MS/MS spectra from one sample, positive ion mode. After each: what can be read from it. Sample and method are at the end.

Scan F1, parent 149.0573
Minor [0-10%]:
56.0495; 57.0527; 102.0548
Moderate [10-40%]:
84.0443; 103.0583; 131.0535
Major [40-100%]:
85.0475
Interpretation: Small ions: 102.0548 C4H8NO2+, 84.0443 C4H6NO+, 56.0495 C3H6N+. Often a marker: 84.0443 (glutamate or glutamine fragment); isomers are possible. The spectrum may be mixed. tR 10.9 min. Energy setting: 50.

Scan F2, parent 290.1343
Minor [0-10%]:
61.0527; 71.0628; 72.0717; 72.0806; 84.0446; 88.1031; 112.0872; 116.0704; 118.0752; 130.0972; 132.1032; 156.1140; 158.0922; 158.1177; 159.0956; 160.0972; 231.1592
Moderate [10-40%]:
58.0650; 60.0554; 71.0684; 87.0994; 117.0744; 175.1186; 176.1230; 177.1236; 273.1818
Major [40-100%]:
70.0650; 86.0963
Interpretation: Small ions: 158.0922 C6H12N3O2+, 116.0704 C5H10NO2+, 112.0872 C5H10N3+, 86.0963 C5H12N+, 84.0446 C4H6NO+, 72.0806 C4H10N+, 70.0650 C4H8N+, 58.0650 C3H8N+. Often a marker: 86.0963 (leucine or isoleucine immonium), 70.0650 (proline immonium); isomers are possible. The spectrum may be mixed. tR 10.9 min. Energy setting: 50.

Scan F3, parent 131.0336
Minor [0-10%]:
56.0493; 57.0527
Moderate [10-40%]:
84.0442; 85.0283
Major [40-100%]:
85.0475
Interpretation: Ion C5H7O4+, likely [M+H]+ of C5H6O4; structure open. Much of the strong signal is not assigned to this ion. The spectrum may be mixed. tR 10.9 min. Energy setting: 50.

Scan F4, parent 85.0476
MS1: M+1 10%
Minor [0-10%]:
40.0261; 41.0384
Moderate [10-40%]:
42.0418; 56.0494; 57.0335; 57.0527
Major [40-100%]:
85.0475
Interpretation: The ion is C4H6NO+. What was isolated is the M+1 isotope of that ion. tR 10.9 min. Energy setting: 50.

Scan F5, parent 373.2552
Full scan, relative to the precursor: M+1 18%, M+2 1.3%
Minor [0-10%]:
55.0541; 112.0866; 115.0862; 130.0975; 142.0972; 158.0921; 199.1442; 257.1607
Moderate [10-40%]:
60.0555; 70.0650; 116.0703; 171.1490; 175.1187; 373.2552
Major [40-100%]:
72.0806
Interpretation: Tentatively Val-Val-Arg, CC(C)C(N)C(=O)NC(C(=O)NC(CCCN=C(N)N)C(=O)O)C(C)C or a related isomer (C16H32N6O4, [M+H]+). Likely class: Polypeptides. tR 10.9 min. Energy setting: 50.
Candidates for C16H32N6O4 [M+H]+, with the chance of each: Val-Val-Arg, CC(C)C(N)C(=O)NC(C(=O)NC(CCCN=C(N)N)C(=O)O)C(C)C 0.57 | other 0.43
Peaks: 373.2552: C16H33N6O4+ precursor | 257.1607: C11H21N4O3+ (loss of C5H12N2O) | 199.1442: C10H19N2O2+ (loss of C6H14N4O2) | 175.1187: C6H15N4O2+ (loss of C10H18N2O2) | 171.1490: C9H19N2O+ | 158.0921: C6H12N3O2+ | 142.0972: C6H12N3O+ | 130.0975: C5H12N3O+ | 116.0703: C5H10NO2+ | 115.0862: C5H11N2O+ | 72.0806: C4H10N+ | 70.0650: C4H8N+ | 55.0541: C4H7+

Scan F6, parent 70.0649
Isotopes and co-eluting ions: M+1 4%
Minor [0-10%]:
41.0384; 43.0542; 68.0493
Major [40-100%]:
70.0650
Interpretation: The ion is C4H8N+. Possibly formed in the source. tR 10.9 min. Energy setting: 50.
Peaks: 70.0650: C4H8N+ precursor | 43.0542: C3H7+ (loss of HCN) | 41.0384: C3H5+ (loss of CH3N)

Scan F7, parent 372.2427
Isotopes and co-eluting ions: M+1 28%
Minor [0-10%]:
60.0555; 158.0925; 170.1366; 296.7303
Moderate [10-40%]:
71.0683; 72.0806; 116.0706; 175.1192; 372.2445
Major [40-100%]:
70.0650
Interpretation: Tentatively prolylvalylarginine, CC(C)C(NC(=O)C1CCCN1)C(=O)NC(CCCN=C(N)N)C(=O)O or a related isomer (C16H30N6O4, [M+H]+). Likely class: Polypeptides. What was isolated is the M+1 isotope of that ion. tR 10.9 min. Energy setting: 50.

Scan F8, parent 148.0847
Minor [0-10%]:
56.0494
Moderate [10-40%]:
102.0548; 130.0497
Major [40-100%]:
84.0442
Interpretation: Small ions: 102.0548 C4H8NO2+, 56.0494 C3H6N+. The spectrum may be mixed. tR 10.9 min. Energy setting: 50.

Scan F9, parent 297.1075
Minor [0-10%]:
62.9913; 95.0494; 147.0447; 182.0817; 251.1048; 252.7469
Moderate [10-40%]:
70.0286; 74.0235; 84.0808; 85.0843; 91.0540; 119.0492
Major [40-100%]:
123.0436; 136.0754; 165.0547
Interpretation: Tentatively NC(CC(=O)NC(Cc1ccc(O)cc1)C(=O)O)C(=O)O (C13H16N2O6, [M+H]+). tR 10.9 min. Energy setting: 50.
Candidates for C13H16N2O6 [M+H]+, with the chance of each: NC(CC(=O)NC(Cc1ccc(O)cc1)C(=O)O)C(=O)O 0.52 | Aspartyltyrosine, NC(CC(=O)O)C(=O)NC(Cc1ccc(O)cc1)C(=O)O 0.16 | other 0.32
Peaks: 182.0817: C9H12NO3+ (loss of C4H5NO3) | 165.0547: C9H9O3+ (loss of C4H8N2O3) | 147.0447: C9H7O2+ (loss of C4H10N2O4) | 136.0754: C8H10NO+ (loss of C5H7NO5) | 123.0436: C7H7O2+ (loss of C6H10N2O4) | 119.0492: C8H7O+ (loss of C5H10N2O5) | 95.0494: C6H7O+ | 91.0540: C7H7+ | 84.0808: C5H10N+ | 74.0235: C2H4NO2+ | 70.0286: C3H4NO+

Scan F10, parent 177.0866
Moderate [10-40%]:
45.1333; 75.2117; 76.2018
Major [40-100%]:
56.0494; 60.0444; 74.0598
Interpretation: Ion C6H13N2O4+, likely [M+H]+ of C6H12N2O4; structure open. Likely class: Carboxylic acids and derivatives. tR 10.9 min. Energy setting: 50.
Candidates for C6H12N2O4 [M+H]+, with the chance of each: H-Thr-Gly-OH, CC(O)C(N)C(=O)NCC(=O)O 0.19 | Glycyl-dl-threonine, CC(O)C(NC(=O)CN)C(=O)O 0.12 | H-ser-ala-oh, CC(NC(=O)C(N)CO)C(=O)O 0.04 | CNC(CO)C(=O)NCC(=O)O (in silico) 0.03 | other 0.62
Peaks: 74.0598: C3H8NO+ (loss of C3H5NO3) | 60.0444: C2H6NO+ (loss of C4H7NO3) | 56.0494: C3H6N+ (loss of C3H7NO4)

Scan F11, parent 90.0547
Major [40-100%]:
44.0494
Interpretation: Ion C3H8NO2+, likely [M+H]+ of C3H7NO2; structure open. A better scan would help confirm this. tR 10.9 min. Energy setting: 50.
Candidates for C3H7NO2 [M+H]+, with the chance of each: Sarcosine, CNCC(=O)O 0.33 | other 0.67
Peaks: 44.0494: C2H6N+ (loss of CH2O2)

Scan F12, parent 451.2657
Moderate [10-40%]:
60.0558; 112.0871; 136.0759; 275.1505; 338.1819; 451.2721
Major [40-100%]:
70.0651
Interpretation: Tentatively Arg-Tyr-Ile, CCC(C)C(NC(=O)C(Cc1ccc(O)cc1)NC(=O)C(N)CCCN=C(N)N)C(=O)O or a related isomer (C21H34N6O5, [M+H]+). Likely class: Polypeptides. tR 10.9 min. Energy setting: 50.
Peaks: 338.1819: C15H24N5O4+ (loss of C6H11NO) | 275.1505: C14H19N4O2+ (loss of C7H16N2O3) | 136.0759: C8H10NO+ | 112.0871: C5H10N3+ | 70.0651: C4H8N+

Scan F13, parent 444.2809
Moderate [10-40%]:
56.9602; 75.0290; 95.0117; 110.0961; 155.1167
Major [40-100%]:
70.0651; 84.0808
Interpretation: Small ions: 110.0961 C7H12N+, 84.0808 C5H10N+, 70.0651 C4H8N+. Often a marker: 84.0808 (lysine or pipecolate immonium), 70.0651 (proline immonium); isomers are possible. tR 10.9 min. Energy setting: 50.

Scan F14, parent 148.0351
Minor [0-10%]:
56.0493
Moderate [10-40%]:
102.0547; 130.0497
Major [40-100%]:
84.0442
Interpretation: Small ions: 84.0442 C4H6NO+, 56.0493 C3H6N+. Often a marker: 84.0442 (glutamate or glutamine fragment); isomers are possible. The spectrum may be mixed. tR 11.0 min. Energy setting: 50.

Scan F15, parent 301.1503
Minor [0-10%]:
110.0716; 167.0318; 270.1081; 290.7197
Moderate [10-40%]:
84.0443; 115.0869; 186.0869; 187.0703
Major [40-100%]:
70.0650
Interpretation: Likely Pro-Gln-Gly, NC(=O)CCC(NC(=O)C1CCCN1)C(=O)NCC(=O)O or a close isomer (C12H20N4O5, [M+H]+). tR 11.0 min. Energy setting: 50.
Candidates for C12H20N4O5 [M+H]+, with the chance of each: Pro-Gln-Gly, NC(=O)CCC(NC(=O)C1CCCN1)C(=O)NCC(=O)O 0.77 | other 0.23
Peaks: 270.1081: C11H16N3O5+ (loss of CH5N) | 187.0703: C7H11N2O4+ (loss of C5H10N2O) | 186.0869: C7H12N3O3+ (loss of C5H9NO2) | 115.0869: C5H11N2O+ (loss of C7H10N2O4) | 110.0716: C5H8N3+ (loss of C7H13NO5) | 84.0443: C4H6NO+ | 70.0650: C4H8N+

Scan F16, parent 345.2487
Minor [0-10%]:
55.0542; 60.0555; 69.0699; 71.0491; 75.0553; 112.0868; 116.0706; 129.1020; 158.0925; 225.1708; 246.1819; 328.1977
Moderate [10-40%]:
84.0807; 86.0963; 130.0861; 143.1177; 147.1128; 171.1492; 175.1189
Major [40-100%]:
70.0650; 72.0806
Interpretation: Ion C16H33N4O4+, likely [M+H]+ of C16H32N4O4; structure open. The spectrum may be mixed. tR 11.0 min. Energy setting: 50.
Peaks: 225.1708: C11H21N4O+ (loss of C5H12O3) | 175.1189: C6H15N4O2+ (loss of C10H18O2) | 171.1492: C9H19N2O+ (loss of C7H14N2O3) | 158.0925: C6H12N3O2+ (loss of C10H21NO2) | 147.1128: C6H15N2O2+ (loss of C10H18N2O2) | 143.1177: C7H15N2O+ | 130.0861: C6H12NO2+ | 129.1020: C6H13N2O+ | 116.0706: C5H10NO2+ | 112.0868: C5H10N3+ | 86.0963: C5H12N+ | 84.0807: C5H10N+ | 75.0553: C2H7N2O+ | 72.0806: C4H10N+ | 70.0650: C4H8N+ | 69.0699: C5H9+ | 55.0542: C4H7+

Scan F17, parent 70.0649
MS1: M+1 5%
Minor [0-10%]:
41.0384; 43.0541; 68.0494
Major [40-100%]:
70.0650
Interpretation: The ion is C4H8N+. Possibly formed in the source. tR 11.0 min. Energy setting: 50.
Peaks: 70.0650: C4H8N+ precursor | 43.0541: C3H7+ (loss of HCN) | 41.0384: C3H5+ (loss of CH3N)

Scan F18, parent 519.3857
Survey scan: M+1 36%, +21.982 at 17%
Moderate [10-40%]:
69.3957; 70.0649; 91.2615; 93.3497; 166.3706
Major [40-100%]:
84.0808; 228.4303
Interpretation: The ion is C24H51N6O6+. This ion alone may not settle the call. Much of the strong signal is not assigned to this ion. tR 11.0 min. Energy setting: 50.

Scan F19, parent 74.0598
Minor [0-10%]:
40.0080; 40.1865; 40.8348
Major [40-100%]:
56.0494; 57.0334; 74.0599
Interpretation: Ion C3H8NO+, likely [M+H]+ of C3H7NO; structure open. tR 11.0 min. Energy setting: 50.
Candidates for C3H7NO [M+H]+, with the chance of each: 2-aminoprop-2-en-1-ol, C=C(N)CO 0.28 | Propanamide, CCC(N)=O 0.14 | Aminoacetone, CC(=O)CN 0.10 | N-Methylacetamide, CNC(C)=O 0.09 | other 0.39
Peaks: 74.0599: C3H8NO+ precursor | 57.0334: C3H5O+ (loss of NH3) | 56.0494: C3H6N+ (loss of H2O)

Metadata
Source: Escherichia coli
MS platform: Thermo Orbitrap Exploris 240
Run details: material: culture supernatant; dose: 4x MIC; time: 2 h; strain: clinical isolate; treatment: 4MIC CZA - 0MIC TGC; timepoint: 2h
Study: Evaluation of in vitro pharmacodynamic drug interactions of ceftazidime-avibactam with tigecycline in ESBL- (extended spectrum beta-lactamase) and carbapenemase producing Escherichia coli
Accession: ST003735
